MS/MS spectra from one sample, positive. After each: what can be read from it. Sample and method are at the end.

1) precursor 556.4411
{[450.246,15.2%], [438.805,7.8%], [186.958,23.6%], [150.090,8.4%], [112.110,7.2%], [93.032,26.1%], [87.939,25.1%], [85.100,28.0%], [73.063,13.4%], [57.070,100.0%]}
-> Likely formula C28H58O9 ([M+NH4]+, ion C28H62NO9+). Retention 246 s.

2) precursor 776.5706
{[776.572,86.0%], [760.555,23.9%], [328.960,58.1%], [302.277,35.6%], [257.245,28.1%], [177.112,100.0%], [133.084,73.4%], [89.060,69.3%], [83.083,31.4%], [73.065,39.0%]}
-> Tentative composition C38H82NO14+. A better scan would help confirm this. Retention 246 s.

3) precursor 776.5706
{[555.729,39.0%], [451.052,21.4%], [171.080,32.2%] (C12H11O+), [90.063,42.8%], [89.060,100.0%] (C4H9O2+), [87.044,56.6%] (C4H7O2+), [85.101,54.7%] (C6H13+), [73.066,23.2%], [71.084,67.1%], [57.069,79.4%] (C4H9+)}
-> Tentatively CCCCCCCCCCCCOCCOCCOCCOCCOCCOCCOCCOCCOCCOCCOCCOCCOCCO or a related isomer (C38H78O14, [M+NH4]+). A better scan would help confirm this. (p = 0.61). Retention 246 s.
Chance of each structure for C38H78O14 [M+NH4]+: CCCCCCCCCCCCOCCOCCOCCOCCOCCOCCOCCOCCOCCOCCOCCOCCOCCO 61%; something else 39%

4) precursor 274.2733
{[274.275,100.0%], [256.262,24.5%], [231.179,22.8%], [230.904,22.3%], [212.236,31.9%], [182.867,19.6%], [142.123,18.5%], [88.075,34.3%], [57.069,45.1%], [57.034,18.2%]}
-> Likely formula C16H35NO2 ([M+H]+, ion C16H36NO2+). Retention 247 s.

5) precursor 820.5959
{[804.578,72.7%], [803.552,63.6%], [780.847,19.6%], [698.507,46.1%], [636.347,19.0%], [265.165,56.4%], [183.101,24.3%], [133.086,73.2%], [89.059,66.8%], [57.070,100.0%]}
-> By mass alone: 89.059 C4H9O2+, 57.070 C4H9+. No formula scored well. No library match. Retention 247 s.

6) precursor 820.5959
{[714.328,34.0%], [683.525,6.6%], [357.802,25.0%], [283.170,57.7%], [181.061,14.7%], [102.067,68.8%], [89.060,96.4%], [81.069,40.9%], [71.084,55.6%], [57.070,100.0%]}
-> By mass alone: 89.060 C4H9O2+, 57.070 C4H9+. No formula scored well. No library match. Retention 247 s.

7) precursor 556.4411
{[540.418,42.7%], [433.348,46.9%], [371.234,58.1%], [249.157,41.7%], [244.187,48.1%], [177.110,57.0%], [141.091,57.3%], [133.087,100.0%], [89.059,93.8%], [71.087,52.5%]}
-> Composition C28H62NO9+; not identified further. Much of the strong signal is not assigned to this ion. Retention 248 s.

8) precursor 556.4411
{[499.152,9.7%], [133.084,6.9%], [131.087,8.3%], [89.059,100.0%] (C4H9O2+), [85.100,6.8%], [84.081,14.3%], [73.064,13.2%] (C4H9O+), [71.085,20.9%] (C5H11+), [59.049,10.1%] (C3H7O+), [57.071,10.4%] (C4H9+)}
-> Tentatively Octaethylene glycol monododecyl ether, CCCCCCCCCCCCOCCOCCOCCOCCOCCOCCOCCOCCO or a related isomer (C28H58O9, [M+NH4]+). Class: Organooxygen compounds. (p = 0.52). Retention 248 s.
Chance of each structure for C28H58O9 [M+NH4]+: Octaethylene glycol monododecyl ether, CCCCCCCCCCCCOCCOCCOCCOCCOCCOCCOCCOCCO 41%; something else 59%

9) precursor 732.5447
{[732.545,100.0%] (C36H78NO13+ precursor), [717.425,21.4%], [715.522,70.5%] (C36H75O13+ (loss of NH3)), [397.241,33.0%] (C18H37O9+), [266.169,24.6%], [221.131,39.0%] (C17H17+), [177.112,28.0%] (C8H17O4+), [161.122,21.2%], [133.084,25.9%], [89.059,64.9%] (C4H9O2+)}
-> Tentative composition C36H78NO13+. (p = 0.66). Retention 248 s.
Chance of each structure for C36H74O13 [M+NH4]+: CCCCCCCCCCCCOCCOCCOCCOCCOCCOCCOCCOCCOCCOCCOCCOCCO 44%; something else 56%

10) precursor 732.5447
{[193.048,22.7%], [177.114,13.9%], [163.984,5.1%], [133.084,8.5%], [89.060,100.0%] (C4H9O2+), [88.039,10.6%], [87.045,16.8%], [85.101,52.3%] (C6H13+), [71.084,19.8%], [57.069,21.9%] (C4H9+)}
-> Tentatively CCCCCCCCCCCCOCCOCCOCCOCCOCCOCCOCCOCCOCCOCCOCCOCCO or a related isomer (C36H74O13, [M+NH4]+). Class: Organooxygen compounds. (p = 0.52). Retention 248 s.
Chance of each structure for C36H74O13 [M+NH4]+: CCCCCCCCCCCCOCCOCCOCCOCCOCCOCCOCCOCCOCCOCCOCCOCCO 33%; something else 67%

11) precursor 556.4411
{[283.260,37.6%], [211.095,47.9%] (C11H15O4+), [184.165,31.5%], [133.023,20.3%], [90.060,83.1%], [89.060,100.0%] (C4H9O2+), [85.104,23.9%], [59.049,44.7%] (C3H7O+), [57.069,89.7%] (C4H9+), [55.017,60.0%] (C3H3O+)}
-> Tentatively Octaethylene glycol monododecyl ether, CCCCCCCCCCCCOCCOCCOCCOCCOCCOCCOCCOCCO or a related isomer (C28H58O9, [M+NH4]+). Class: Organooxygen compounds. (p = 0.53). Retention 249 s.
Chance of each structure for C28H58O9 [M+NH4]+: Octaethylene glycol monododecyl ether, CCCCCCCCCCCCOCCOCCOCCOCCOCCOCCOCCOCCO 39%; CCCCCCOCCOCCOCCOCCOCCOCCOCCOCCOCCCCCC 4%; CCCCCCCOCCOCCOCCOCCOCCOCCOCCOCCOCCCCC 3%; something else 54%

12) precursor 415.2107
{[371.164,9.1%], [353.119,7.7%], [187.146,10.7%], [161.117,8.0%] (C8H17O3+), [150.110,8.7%], [141.091,10.7%] (C8H13O2+), [133.085,12.2%], [119.085,100.0%] (C9H11+), [90.063,10.5%], [89.060,26.2%]}
-> Tentative composition C24H31O6+. A better scan would help confirm this. (p = 0.89). Retention 249 s.
Chance of each structure: Schizandrin, COc1cc2c(c(OC)c1OC)-c1c(cc(OC)c(OC)c1OC)CC(C)(O)C(C)C2 as [M+H-H2O]+ 9%; CCc1ccc(C2OC3COC(c4ccc(CC)cc4)OC3C(C(O)CO)O2)cc1 as [M+H]+ 4%; Dimethyldibenzylidene sorbitol, Cc1ccc(C2OC3COC(c4ccc(C)c(C)c4)OC3C(C(O)CO)O2)cc1C as [M+H]+ 3%; something else 84%

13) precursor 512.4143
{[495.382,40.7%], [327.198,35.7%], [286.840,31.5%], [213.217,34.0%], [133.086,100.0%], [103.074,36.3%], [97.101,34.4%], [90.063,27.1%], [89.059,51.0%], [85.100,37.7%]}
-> Likely formula C26H54O8 ([M+NH4]+, ion C26H58NO8+). Retention 249 s.

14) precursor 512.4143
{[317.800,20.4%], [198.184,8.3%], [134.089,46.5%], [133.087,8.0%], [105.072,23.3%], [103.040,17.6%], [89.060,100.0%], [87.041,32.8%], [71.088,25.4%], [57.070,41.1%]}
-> Tentative composition C26H58NO8+. A better scan would help confirm this. Retention 250 s.

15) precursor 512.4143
{[339.833,13.2%], [189.047,13.1%], [85.100,31.2%] (C6H13+), [57.070,100.0%] (C4H9+)}
-> Likely formula C26H54O8 ([M+NH4]+, ion C26H58NO8+). A better scan would help confirm this. (p = 0.76). Retention 250 s.
Chance of each structure for C26H54O8 [M+NH4]+: Dodecylheptaglycol, CCCCCCCCCCCCOCCOCCOCCOCCOCCOCCOCCO 31%; something else 69%

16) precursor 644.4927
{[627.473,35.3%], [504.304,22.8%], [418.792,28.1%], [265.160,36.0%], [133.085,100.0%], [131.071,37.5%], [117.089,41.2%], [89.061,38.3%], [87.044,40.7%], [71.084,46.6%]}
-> Tentative composition C32H70NO11+. Retention 250 s.

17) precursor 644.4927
{[320.820,11.7%], [249.124,37.4%], [133.087,51.6%] (C6H13O3+), [131.069,47.6%], [111.113,29.4%], [89.059,100.0%] (C4H9O2+), [75.043,39.8%], [71.085,56.5%] (C5H11+), [57.069,47.9%] (C4H9+), [55.053,42.7%]}
-> Likely CCCCCCCCCCCCOCCOCCOCCOCCOCCOCCOCCOCCOCCOCCO or a close isomer (C32H66O11, [M+NH4]+). (p = 0.72). Retention 250 s.
Chance of each structure for C32H66O11 [M+NH4]+: CCCCCCCCCCCCOCCOCCOCCOCCOCCOCCOCCOCCOCCOCCO 72%; something else 28%

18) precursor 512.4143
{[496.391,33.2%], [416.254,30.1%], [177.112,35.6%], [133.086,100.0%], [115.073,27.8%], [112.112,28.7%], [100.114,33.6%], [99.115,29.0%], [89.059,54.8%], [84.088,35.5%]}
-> Tentative composition C26H58NO8+. Retention 250 s.

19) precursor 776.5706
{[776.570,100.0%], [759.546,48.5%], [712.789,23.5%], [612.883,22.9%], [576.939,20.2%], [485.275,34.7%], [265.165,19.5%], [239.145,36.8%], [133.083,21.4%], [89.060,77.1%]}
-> Tentative composition C38H82NO14+. A better scan would help confirm this. Retention 251 s.

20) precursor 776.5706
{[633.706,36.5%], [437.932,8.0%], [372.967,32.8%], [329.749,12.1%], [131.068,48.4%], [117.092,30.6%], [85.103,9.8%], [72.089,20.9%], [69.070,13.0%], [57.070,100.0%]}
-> Tentative composition C38H82NO14+. A better scan would help confirm this. Retention 251 s.

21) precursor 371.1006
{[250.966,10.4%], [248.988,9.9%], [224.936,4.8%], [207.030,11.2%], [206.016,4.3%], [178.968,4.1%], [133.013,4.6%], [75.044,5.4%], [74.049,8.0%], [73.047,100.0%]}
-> Likely siloxane background ion. (p = 0.95). Retention 251 s.

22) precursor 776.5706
{[386.233,24.4%] (C23H32NO4+), [237.974,34.4%], [215.127,19.9%] (C11H19O4+), [131.069,18.0%], [113.130,31.1%], [89.060,100.0%] (C4H9O2+), [85.102,50.5%] (C6H13+), [71.086,34.1%] (C5H11+), [69.069,19.0%] (C5H9+), [59.049,34.2%] (C3H7O+)}
-> Tentative composition C38H82NO14+. (p = 0.74). Retention 252 s.

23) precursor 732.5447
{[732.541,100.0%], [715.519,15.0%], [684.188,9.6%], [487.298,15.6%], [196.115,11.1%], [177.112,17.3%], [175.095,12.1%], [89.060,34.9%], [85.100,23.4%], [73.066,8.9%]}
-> Losses from the precursor: NH3 to 715.519. By mass alone: 89.060 C4H9O2+. No formula scored well. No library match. Retention 252 s.

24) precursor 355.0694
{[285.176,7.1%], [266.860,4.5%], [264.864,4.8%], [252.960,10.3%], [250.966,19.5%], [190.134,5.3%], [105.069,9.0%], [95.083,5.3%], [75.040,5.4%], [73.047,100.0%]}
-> Likely siloxane background ion. (p = 0.95). Retention 253 s.

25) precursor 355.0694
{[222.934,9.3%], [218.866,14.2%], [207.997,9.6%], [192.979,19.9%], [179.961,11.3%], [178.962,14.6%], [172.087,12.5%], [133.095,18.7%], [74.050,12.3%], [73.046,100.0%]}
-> Likely siloxane background ion. (p = 0.95). Retention 253 s.

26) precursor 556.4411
{[178.087,4.4%] (C10H12NO2+), [112.118,19.8%], [111.115,9.5%], [107.047,28.7%], [103.037,9.4%], [89.059,100.0%] (C4H9O2+), [86.104,19.1%], [85.101,52.9%] (C6H13+), [58.027,13.4%], [57.073,12.7%]}
-> Tentatively Octaethylene glycol monododecyl ether, CCCCCCCCCCCCOCCOCCOCCOCCOCCOCCOCCOCCO or a related isomer (C28H58O9, [M+NH4]+). Class: Organooxygen compounds. (p = 0.53). Retention 254 s.
Chance of each structure for C28H58O9 [M+NH4]+: Octaethylene glycol monododecyl ether, CCCCCCCCCCCCOCCOCCOCCOCCOCCOCCOCCOCCO 39%; CCCCCCOCCOCCOCCOCCOCCOCCOCCOCCOCCCCCC 4%; something else 57%

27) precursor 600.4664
{[600.463,32.6%] (C30H66NO10+ precursor), [554.945,19.5%], [462.722,12.6%], [415.258,10.7%], [177.110,13.0%], [133.084,56.6%], [89.059,100.0%] (C4H9O2+), [85.100,14.6%] (C6H13+), [71.087,25.5%], [57.070,23.4%] (C4H9+)}
-> Likely Polidocanol, CCCCCCCCCCCCOCCOCCOCCOCCOCCOCCOCCOCCOCCO or a close isomer (C30H62O10, [M+NH4]+). Class: Organooxygen compounds. A better scan would help confirm this. (p = 0.83). Retention 255 s.
Chance of each structure for C30H62O10 [M+NH4]+: Polidocanol, CCCCCCCCCCCCOCCOCCOCCOCCOCCOCCOCCOCCOCCO 83%; something else 17%

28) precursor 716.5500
{[716.546,41.1%] (C36H78NO12+ precursor), [700.531,43.4%], [699.527,100.0%] (C36H75O12+ (loss of NH3)), [683.447,21.1%], [371.228,31.0%] (C16H35O9+), [285.278,21.7%] (C18H37O2+), [159.066,19.9%] (C7H11O4+), [133.084,39.5%], [117.090,23.2%], [89.059,55.7%] (C4H9O2+)}
-> Tentative composition C36H78NO12+. A better scan would help confirm this. (p = 0.73). Retention 256 s.

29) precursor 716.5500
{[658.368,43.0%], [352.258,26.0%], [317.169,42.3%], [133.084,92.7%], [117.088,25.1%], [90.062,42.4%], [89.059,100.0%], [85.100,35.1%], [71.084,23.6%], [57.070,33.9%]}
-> Tentatively CCCCCCCCCCCCOCCCCOCCOCCOCCOCCOCCOCCOCCOCCOCCOCCO or a related isomer (C36H74O12, [M+NH4]+). Much of the strong signal is not assigned to this ion. Retention 256 s.

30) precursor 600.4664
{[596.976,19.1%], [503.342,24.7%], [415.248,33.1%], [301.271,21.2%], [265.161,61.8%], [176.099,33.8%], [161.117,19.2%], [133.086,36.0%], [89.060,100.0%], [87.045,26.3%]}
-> Likely Polidocanol, CCCCCCCCCCCCOCCOCCOCCOCCOCCOCCOCCOCCOCCO or a close isomer (C30H62O10, [M+NH4]+). Retention 256 s.

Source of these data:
Organism or sample type: Tunicata
MS platform: 6545 Q-TOF LC/MS
Preparation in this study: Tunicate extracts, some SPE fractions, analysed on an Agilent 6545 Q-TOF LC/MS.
Material: tunicate
Method: Agilent 6545 Q-TOF LC/MS
Dataset: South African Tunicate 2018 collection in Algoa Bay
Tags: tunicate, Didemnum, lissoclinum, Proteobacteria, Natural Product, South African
